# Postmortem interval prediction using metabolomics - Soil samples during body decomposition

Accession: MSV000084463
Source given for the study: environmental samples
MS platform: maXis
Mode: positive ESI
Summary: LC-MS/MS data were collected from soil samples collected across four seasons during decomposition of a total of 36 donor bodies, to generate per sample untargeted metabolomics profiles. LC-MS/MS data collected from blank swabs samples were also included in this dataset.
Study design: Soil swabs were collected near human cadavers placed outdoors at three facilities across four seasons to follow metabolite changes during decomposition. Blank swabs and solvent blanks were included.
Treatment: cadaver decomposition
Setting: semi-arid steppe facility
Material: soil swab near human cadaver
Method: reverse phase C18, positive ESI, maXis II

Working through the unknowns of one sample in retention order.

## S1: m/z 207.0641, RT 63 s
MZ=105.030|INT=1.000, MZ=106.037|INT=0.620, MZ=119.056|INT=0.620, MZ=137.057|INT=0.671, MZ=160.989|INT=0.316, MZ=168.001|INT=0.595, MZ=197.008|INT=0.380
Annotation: Tentative composition C11H11O4+. A better scan would help confirm this.

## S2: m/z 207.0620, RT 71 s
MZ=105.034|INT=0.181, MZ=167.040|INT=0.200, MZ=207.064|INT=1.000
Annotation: Tentative composition C11H11O4+. A better scan would help confirm this.

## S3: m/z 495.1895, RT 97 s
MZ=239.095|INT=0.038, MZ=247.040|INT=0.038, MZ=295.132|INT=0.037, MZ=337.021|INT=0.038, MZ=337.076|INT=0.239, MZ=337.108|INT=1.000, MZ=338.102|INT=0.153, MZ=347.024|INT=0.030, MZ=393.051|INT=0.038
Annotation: Ranked ion formulas (unconfirmed): C30H27N2O5+ (80% of fragment height).

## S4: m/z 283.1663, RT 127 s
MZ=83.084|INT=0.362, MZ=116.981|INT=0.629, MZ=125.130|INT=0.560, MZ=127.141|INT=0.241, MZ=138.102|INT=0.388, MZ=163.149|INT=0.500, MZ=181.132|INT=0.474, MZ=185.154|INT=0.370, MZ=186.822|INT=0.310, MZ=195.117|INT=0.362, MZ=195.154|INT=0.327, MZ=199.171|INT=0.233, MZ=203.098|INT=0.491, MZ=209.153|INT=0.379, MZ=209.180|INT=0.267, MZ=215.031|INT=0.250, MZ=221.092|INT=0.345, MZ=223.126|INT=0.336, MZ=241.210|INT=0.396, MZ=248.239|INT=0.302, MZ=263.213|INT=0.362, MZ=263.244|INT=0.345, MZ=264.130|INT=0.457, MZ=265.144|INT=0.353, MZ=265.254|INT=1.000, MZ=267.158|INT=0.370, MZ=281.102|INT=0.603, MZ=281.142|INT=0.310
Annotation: Low-mass fragments fit 163.149 C12H19+, 83.084 C6H11+.

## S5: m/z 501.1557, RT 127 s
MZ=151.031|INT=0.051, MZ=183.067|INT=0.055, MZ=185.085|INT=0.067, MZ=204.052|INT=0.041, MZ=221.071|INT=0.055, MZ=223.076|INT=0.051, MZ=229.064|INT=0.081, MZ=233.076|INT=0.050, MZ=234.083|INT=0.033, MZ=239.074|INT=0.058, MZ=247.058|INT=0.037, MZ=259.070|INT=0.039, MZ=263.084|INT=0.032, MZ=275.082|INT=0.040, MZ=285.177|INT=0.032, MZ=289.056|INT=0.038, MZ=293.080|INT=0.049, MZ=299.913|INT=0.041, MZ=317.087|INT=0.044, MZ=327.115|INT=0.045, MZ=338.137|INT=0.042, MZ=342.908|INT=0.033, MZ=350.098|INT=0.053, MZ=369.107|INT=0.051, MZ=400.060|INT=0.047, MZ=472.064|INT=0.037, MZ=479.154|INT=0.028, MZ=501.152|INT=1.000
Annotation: Composition C20H30NaO13+; not identified further. Another ion of the same compound would help confirm this.

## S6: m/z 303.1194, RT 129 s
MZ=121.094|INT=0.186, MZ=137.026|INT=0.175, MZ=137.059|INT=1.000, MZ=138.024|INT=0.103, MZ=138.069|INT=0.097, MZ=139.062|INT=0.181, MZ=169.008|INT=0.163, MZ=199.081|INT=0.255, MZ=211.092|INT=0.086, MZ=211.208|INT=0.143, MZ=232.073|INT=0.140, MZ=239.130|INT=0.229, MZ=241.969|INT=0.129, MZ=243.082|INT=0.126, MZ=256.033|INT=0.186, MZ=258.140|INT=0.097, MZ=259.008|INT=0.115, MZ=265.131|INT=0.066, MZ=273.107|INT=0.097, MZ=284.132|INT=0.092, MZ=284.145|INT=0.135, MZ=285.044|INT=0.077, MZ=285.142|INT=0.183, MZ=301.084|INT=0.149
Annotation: Tentative composition C17H19O5+. A better scan would help confirm this. Some main peaks are unassigned, so the spectrum may be mixed.

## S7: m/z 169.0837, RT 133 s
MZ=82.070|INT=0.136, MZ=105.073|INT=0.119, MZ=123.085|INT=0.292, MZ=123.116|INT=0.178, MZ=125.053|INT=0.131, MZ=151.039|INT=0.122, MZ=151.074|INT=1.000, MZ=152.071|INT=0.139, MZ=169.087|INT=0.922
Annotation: Tentative composition C9H13O3+. May be an in-source fragment.

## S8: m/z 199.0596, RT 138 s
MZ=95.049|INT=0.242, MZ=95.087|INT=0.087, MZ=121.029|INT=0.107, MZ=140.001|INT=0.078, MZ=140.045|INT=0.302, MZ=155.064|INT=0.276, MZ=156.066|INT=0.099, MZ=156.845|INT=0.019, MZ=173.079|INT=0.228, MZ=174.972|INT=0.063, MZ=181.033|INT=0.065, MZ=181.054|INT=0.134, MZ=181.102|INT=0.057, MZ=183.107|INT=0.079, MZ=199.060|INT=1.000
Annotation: Tentative composition C9H11O5+.

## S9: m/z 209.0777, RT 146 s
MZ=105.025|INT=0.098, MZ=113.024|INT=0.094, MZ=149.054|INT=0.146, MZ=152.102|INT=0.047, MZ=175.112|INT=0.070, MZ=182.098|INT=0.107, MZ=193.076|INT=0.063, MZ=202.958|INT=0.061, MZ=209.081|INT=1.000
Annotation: Composition C9H14NaO4+; not identified further. Another ion of the same compound would help confirm this.

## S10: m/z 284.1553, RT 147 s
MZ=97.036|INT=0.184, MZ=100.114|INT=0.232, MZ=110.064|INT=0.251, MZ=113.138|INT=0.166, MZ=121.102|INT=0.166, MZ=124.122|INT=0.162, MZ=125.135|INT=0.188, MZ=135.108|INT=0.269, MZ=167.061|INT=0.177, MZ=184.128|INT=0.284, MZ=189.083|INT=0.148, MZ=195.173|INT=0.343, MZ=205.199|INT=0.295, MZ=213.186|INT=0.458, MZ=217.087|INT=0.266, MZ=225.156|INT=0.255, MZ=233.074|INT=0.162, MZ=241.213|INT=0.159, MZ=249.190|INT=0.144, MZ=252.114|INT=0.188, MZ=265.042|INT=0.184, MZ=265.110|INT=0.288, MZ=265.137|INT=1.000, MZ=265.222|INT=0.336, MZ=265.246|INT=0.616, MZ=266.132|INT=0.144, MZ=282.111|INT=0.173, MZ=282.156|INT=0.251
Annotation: Low-mass fragments fit 121.102 C9H13+, 100.114 C6H14N+.

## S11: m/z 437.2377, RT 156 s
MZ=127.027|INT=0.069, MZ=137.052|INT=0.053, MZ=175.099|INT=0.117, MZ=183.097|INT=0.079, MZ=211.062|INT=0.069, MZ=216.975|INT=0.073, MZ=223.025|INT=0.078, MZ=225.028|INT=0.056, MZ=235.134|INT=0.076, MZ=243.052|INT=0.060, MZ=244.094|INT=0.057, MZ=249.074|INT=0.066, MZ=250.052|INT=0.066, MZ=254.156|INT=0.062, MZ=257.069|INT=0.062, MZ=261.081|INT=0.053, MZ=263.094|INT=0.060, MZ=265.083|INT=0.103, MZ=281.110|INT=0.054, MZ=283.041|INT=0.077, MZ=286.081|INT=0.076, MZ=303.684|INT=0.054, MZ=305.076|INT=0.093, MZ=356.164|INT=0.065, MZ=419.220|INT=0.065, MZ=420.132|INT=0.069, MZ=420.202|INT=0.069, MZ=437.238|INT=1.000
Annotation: Tentative composition C18H38NaO10+. Another ion of the same compound would help confirm this.

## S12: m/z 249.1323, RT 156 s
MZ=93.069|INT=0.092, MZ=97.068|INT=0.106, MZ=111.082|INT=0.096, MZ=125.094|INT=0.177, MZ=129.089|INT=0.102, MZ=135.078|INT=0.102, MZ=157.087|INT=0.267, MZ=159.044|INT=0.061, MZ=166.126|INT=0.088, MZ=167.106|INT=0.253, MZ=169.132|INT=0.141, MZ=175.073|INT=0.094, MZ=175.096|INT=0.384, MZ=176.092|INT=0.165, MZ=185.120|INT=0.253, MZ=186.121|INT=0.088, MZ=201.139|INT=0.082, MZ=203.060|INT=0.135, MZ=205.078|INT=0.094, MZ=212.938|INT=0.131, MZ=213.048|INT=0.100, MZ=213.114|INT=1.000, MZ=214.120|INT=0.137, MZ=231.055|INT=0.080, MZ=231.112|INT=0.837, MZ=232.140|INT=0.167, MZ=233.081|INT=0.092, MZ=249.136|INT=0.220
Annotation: Composition C11H21O6+; not identified further. A better scan would help confirm this.

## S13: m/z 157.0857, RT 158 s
MZ=78.009|INT=0.128, MZ=83.086|INT=0.980 <C6H11+ (loss of C2H2O3)>, MZ=94.070|INT=0.130, MZ=97.053|INT=0.133, MZ=111.081|INT=1.000 <C7H11O+ (loss of CH2O2)>, MZ=112.083|INT=0.142, MZ=121.059|INT=0.106, MZ=129.856|INT=0.039, MZ=129.908|INT=0.049, MZ=130.081|INT=0.133, MZ=139.076|INT=0.314 <C8H11O2+ (loss of H2O)>, MZ=157.085|INT=0.427 <C8H13O3+ precursor>
Annotation: Likely formula C8H12O3 ([M+H]+, ion C8H13O3+). Estimated probability 0.86.
Chance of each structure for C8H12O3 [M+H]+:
- 3,3,5-trimethyloxane-2,6-dione, CC1CC(C)(C)C(=O)OC1=O: 0.11
- none of these: 0.89

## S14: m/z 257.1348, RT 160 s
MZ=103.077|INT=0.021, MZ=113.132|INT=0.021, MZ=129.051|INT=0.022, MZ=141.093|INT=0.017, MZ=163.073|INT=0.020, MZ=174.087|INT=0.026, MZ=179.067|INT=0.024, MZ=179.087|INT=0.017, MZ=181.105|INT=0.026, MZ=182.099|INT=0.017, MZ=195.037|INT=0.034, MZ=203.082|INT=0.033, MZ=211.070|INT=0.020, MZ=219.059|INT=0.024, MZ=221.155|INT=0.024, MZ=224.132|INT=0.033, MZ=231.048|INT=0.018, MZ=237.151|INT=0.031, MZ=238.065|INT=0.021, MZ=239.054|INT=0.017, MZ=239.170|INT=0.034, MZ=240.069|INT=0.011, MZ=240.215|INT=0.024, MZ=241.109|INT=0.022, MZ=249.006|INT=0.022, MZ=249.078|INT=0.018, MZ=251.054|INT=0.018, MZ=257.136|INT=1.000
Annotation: Losses from the precursor: C6H6 to 179.087. Low-mass fragments fit 141.093 C8H13O2+, 113.132 C8H17+, 103.077 C5H11O2+.

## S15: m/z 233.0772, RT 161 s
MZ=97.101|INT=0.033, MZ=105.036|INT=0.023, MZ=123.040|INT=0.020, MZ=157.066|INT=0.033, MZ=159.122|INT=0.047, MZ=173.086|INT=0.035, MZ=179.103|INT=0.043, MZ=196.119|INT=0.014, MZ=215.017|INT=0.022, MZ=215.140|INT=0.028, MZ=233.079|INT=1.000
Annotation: Tentative composition C11H14NaO4+. Another ion of the same compound would help confirm this.

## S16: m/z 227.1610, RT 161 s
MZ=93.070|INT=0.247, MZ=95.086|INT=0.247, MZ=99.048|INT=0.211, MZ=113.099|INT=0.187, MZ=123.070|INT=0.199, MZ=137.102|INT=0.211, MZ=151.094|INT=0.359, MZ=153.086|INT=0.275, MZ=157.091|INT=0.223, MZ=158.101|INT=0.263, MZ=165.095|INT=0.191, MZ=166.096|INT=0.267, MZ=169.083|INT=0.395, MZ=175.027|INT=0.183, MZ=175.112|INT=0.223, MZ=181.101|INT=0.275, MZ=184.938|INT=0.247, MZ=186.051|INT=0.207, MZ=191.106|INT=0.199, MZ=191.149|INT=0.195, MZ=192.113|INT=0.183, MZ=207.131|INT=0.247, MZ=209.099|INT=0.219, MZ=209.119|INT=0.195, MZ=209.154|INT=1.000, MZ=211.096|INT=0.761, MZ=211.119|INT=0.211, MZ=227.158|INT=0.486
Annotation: Tentative composition C13H23O3+. A better scan would help confirm this. Some main peaks are unassigned, so the spectrum may be mixed.

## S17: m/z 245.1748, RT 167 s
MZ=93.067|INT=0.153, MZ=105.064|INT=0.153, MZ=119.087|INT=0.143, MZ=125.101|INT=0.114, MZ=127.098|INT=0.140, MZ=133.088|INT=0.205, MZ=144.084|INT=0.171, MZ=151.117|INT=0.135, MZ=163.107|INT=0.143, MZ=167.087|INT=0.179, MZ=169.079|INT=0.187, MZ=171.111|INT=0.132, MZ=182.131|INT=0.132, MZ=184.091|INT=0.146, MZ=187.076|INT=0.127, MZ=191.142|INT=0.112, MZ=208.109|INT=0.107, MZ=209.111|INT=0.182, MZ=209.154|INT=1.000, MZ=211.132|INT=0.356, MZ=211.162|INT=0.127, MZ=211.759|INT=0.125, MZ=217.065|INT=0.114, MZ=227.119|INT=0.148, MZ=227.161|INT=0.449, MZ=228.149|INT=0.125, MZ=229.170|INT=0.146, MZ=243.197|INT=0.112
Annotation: Tentative composition C13H25O4+. Some main peaks are unassigned, so the spectrum may be mixed.

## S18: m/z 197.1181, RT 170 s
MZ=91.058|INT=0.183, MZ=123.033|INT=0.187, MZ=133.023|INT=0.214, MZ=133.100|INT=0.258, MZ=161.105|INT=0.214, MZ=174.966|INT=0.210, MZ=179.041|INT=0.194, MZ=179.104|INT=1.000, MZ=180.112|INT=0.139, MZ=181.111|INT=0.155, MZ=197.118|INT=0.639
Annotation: Tentative composition C11H17O3+. A better scan would help confirm this.

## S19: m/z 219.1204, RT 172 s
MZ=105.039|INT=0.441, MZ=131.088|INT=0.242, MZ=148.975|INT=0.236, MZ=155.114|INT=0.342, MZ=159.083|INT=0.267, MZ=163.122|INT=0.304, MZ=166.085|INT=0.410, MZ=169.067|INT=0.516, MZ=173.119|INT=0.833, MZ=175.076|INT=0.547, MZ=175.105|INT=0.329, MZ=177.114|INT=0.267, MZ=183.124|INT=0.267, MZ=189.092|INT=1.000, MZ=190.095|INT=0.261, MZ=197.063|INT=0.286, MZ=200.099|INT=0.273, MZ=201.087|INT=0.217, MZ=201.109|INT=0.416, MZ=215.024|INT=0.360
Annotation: Tentative composition C10H19O5+. A better scan would help confirm this.
